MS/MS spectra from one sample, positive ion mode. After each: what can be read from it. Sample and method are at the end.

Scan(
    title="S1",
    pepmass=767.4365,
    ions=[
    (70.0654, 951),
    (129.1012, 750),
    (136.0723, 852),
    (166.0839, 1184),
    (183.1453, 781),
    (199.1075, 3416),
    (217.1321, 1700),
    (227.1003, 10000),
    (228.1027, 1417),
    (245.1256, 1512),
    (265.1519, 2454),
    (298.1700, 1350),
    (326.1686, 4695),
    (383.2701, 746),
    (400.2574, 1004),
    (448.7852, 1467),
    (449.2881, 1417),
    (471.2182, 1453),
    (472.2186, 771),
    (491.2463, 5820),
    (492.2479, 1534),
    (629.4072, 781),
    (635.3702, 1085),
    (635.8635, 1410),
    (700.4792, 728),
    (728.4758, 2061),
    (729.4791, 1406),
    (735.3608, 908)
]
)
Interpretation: Low-mass fragments fit 70.0654 C4H8N+. No confident formula. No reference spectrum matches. Eluted at 5.1 min.

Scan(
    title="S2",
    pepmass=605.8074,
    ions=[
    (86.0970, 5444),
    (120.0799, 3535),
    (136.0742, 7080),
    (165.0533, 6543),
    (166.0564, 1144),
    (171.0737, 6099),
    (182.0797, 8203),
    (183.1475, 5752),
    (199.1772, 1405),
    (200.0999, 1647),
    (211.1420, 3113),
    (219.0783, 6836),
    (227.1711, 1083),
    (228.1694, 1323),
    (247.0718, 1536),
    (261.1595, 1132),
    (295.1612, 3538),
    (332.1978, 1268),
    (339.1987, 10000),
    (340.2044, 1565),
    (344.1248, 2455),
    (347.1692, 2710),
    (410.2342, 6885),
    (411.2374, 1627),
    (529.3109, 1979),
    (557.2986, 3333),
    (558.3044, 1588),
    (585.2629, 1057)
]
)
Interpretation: Low-mass fragments fit 86.0970 C5H12N+. Possible markers: 86.0970 (leucine or isoleucine immonium). No confident formula. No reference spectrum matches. Eluted at 5.1 min.

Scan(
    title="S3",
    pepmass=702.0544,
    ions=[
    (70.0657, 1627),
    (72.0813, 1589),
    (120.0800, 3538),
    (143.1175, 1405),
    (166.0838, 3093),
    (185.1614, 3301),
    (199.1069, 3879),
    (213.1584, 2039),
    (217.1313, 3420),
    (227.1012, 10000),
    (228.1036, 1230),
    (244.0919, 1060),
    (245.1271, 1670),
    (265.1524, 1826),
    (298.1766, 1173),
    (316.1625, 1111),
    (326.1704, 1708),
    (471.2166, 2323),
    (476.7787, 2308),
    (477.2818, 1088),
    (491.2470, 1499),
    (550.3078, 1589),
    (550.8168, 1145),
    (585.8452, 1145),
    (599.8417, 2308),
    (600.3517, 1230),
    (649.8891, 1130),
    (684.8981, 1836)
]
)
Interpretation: Low-mass fragments fit 72.0813 C4H10N+, 70.0657 C4H8N+. Possible markers: 70.0657 (proline immonium). No confident formula. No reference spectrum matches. Eluted at 5.3 min.

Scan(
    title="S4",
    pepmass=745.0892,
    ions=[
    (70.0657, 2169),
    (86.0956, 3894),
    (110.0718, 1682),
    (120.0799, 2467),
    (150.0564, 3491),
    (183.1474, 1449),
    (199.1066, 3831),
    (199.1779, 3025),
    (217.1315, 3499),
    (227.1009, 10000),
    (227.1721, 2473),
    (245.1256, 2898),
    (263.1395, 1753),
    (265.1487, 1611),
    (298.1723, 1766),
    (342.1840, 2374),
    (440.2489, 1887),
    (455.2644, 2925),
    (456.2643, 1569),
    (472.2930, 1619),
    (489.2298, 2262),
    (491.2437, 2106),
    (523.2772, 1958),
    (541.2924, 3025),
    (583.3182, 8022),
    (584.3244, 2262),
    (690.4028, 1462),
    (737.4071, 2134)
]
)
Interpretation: Low-mass fragments fit 110.0718 C5H8N3+, 70.0657 C4H8N+. Possible markers: 110.0718 (histidine immonium), 70.0657 (proline immonium). No confident formula. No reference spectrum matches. Eluted at 5.4 min.

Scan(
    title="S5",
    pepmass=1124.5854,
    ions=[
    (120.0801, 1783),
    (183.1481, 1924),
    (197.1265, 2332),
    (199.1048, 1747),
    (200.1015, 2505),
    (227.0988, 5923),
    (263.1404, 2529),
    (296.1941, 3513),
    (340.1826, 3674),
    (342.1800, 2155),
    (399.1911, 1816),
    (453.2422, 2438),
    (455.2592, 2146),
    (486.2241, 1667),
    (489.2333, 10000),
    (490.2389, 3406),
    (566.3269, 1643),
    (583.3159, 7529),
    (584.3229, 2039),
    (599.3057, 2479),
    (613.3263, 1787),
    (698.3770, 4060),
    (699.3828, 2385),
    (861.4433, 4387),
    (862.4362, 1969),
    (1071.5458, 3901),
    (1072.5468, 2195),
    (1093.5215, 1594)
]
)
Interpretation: The ion is C53H90NO24+. This ion alone may not settle the call. Eluted at 5.6 min.

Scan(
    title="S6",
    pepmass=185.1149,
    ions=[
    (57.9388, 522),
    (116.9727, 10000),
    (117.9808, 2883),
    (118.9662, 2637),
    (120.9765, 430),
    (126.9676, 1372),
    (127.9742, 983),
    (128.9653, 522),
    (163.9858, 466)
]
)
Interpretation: Reads as inorganic or metal-containing ion. Eluted at 11.3 min.

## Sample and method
Source given for the study: food metagenome
Instrument: maXis
Material: food and beverage
Extract: ethanol
Method: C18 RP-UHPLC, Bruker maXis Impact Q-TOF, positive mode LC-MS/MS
Title: Global Foodomics dataset 3500
Repository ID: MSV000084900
